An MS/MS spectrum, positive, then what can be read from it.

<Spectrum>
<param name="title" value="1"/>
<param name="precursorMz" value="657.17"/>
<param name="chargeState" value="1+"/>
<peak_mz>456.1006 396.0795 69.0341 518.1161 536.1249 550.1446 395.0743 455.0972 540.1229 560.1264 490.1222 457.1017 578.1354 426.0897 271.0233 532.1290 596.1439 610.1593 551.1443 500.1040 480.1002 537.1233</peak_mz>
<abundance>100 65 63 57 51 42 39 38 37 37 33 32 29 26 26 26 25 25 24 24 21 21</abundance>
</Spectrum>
By mass alone: 69.0341 C4H5O+. RT = 3.6 min

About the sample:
Organism or sample type: Euphorbiaceae
Instrument: Q-Exactive Plus
Preparation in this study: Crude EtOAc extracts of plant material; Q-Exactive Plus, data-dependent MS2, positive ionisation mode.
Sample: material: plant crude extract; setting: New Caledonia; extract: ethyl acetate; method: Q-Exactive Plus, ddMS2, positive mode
Study: New Caledonian Euphorbiaceae part1
Keywords: euphorbiaceae, new-caledonia
